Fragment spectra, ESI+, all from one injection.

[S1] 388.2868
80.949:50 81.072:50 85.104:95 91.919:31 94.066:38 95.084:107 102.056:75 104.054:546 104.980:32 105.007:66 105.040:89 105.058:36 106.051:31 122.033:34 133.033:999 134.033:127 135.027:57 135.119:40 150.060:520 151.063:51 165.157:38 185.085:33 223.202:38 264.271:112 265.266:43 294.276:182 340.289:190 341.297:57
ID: Ion formula C21H42NO3S+; adduct and structure open. This scan alone may not settle the call. Some main peaks are unassigned, so the spectrum may be mixed. Retention time: 497 s.

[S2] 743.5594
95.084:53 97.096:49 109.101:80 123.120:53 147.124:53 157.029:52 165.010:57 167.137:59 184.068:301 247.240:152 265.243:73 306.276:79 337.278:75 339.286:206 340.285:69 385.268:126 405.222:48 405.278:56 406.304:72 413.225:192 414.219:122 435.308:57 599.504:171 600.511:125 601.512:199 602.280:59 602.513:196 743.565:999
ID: By mass alone: 147.124 C5H15N4O+, 109.101 C8H13+. Retention time: 502 s.

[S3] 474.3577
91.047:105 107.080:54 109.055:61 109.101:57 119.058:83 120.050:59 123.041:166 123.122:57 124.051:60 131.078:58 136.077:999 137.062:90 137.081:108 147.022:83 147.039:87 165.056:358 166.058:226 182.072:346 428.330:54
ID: Ion formula C29H48NO4+; adduct and structure open. Retention time: 511 s.

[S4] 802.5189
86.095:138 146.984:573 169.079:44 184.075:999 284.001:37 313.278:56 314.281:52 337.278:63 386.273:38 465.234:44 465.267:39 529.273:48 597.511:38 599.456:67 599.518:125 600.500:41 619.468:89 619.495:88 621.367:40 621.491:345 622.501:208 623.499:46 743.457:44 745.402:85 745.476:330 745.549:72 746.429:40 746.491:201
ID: [M+H]+ of C42H76NO11P; a weak lead is CCCCC=CCCCCCCCC(=O)OCC(COP(=O)([O-])OCC[N+](C)(C)C)OC(=O)CCCC=CCC1C(O)CC(O)C1C=CC(O)CCCCC or something close to it. Likely class: Glycerophospholipids. Estimated probability 0.50. Retention time: 531 s.
Peaks:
- 622.501: C37H68NO6+
- 600.500: C38H66NO4+
- 599.518: C36H72O4P+
- 529.273: C23H46O11P+
- 184.075: C12H10NO+
- 146.984: C4H4O4P+

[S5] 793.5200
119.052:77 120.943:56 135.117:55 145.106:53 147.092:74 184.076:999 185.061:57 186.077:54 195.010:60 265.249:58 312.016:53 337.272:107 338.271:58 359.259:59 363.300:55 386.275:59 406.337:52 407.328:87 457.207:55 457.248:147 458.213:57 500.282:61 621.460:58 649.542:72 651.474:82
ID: By mass alone: 147.092 C9H11N2+, 135.117 C10H15+. Retention time: 533 s.

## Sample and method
Organism or sample type: Mus musculus
Instrument: maXis
This injection: health: healthy; background: antibiotic treated (ampicillin, vancomycin, neomycin, metronidazole); extract: methanol-water (7:3); treatment: gavage of Tyrosocholic acid; material: duodenum; method: C18 reverse phase, ESI positive, maXis Impact HD
Project: Antibiotic Mice All Tissue
